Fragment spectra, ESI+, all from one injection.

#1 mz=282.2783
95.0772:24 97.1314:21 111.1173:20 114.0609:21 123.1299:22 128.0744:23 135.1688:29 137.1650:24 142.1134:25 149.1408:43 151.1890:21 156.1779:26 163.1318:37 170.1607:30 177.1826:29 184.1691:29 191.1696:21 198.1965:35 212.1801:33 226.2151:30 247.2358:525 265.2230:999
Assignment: Best ion formula, uncertain: C18H36NO+. Much of the strong signal is not assigned to this ion. Observed at 9.6 min.

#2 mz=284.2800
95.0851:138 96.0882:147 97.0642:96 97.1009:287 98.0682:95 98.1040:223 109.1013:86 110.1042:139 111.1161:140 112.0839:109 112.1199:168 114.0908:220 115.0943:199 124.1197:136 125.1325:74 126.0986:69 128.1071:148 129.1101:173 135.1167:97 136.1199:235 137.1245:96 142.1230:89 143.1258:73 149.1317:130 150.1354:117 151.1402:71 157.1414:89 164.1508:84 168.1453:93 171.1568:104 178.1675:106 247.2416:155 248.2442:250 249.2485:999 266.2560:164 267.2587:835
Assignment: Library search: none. No confident formula. Observed at 9.7 min.

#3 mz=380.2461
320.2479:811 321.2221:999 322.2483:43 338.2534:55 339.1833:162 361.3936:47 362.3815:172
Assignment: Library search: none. No confident formula. Observed at 9.7 min.

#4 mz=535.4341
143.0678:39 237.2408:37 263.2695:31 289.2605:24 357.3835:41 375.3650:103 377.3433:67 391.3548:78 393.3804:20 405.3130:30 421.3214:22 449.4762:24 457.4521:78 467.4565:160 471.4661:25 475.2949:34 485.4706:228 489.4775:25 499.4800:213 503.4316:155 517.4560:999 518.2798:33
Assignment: Best ion formula, uncertain: C33H59O5+. This scan alone may not settle the call. Much of the strong signal is not assigned to this ion. Observed at 9.7 min.

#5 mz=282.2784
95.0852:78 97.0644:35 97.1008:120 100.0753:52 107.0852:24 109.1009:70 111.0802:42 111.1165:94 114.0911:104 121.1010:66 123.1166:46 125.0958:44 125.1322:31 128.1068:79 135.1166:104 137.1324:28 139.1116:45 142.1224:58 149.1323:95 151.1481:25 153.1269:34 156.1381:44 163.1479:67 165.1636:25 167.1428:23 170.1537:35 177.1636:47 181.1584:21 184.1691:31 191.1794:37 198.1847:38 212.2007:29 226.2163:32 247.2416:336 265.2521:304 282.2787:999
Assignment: A weak lead: FA 18:1 amide, C18H35NO, [M+H]+. Confidence 0.50. Observed at 9.8 min.
Peak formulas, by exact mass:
95.0852 C7H11+
97.0644 C6H9O+
97.1008 C7H13+
100.0753 C5H10NO+
107.0852 C8H11+
109.1009 C8H13+
111.0802 C7H11O+
111.1165 C8H15+
114.0911 C6H12NO+
121.1010 C9H13+
123.1166 C9H15+
125.0958 C8H13O+
125.1322 C9H17+
128.1068 C7H14NO+
135.1166 C10H15+
137.1324 C10H17+
139.1116 C9H15O+
142.1224 C8H16NO+
149.1323 C11H17+
151.1481 C11H19+
153.1269 C10H17O+
156.1381 C9H18NO+
165.1636 C12H21+
167.1428 C11H19O+
170.1537 C10H20NO+
181.1584 C12H21O+
184.1691 C11H22NO+
198.1847 C12H24NO+
212.2007 C13H26NO+
226.2163 C14H28NO+
247.2416 C18H31+
265.2521 C18H33O+
282.2787 C18H36NO+ (precursor)

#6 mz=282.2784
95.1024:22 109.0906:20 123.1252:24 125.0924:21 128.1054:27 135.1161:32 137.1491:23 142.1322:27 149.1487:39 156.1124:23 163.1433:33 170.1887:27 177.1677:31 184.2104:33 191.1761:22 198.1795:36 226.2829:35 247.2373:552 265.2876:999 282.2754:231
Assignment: Composition C18H36NO+; not identified further. This scan alone may not settle the call. Much of the strong signal is not assigned to this ion. Observed at 9.8 min.

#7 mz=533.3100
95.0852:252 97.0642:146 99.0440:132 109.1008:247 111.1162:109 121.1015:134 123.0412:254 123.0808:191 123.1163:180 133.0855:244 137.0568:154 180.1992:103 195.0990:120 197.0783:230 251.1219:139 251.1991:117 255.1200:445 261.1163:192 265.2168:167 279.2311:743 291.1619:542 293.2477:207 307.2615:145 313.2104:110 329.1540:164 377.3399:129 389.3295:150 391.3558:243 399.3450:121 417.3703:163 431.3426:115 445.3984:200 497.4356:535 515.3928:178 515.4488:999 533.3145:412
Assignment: Best ion formula, uncertain: C30H45O8+. This scan alone may not settle the call. Observed at 9.8 min.

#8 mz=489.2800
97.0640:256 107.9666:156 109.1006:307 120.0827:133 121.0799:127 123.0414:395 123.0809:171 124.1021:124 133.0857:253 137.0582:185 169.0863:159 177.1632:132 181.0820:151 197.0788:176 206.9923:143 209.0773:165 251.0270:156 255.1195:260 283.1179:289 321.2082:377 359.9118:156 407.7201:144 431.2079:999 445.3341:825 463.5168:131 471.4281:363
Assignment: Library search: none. No confident formula. By mass alone: 133.0857 C6H13O3+, 109.1006 C8H13+. Often a marker: 133.0857 (polyethylene glycol unit); isomers are possible. Observed at 9.8 min.

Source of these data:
Organism: Homo sapiens
Mass spectrometer: LTQ Velos ETD
Clinical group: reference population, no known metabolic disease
Material: blood plasma
Method: LC-MS/MS lipidomics positive mode
Study: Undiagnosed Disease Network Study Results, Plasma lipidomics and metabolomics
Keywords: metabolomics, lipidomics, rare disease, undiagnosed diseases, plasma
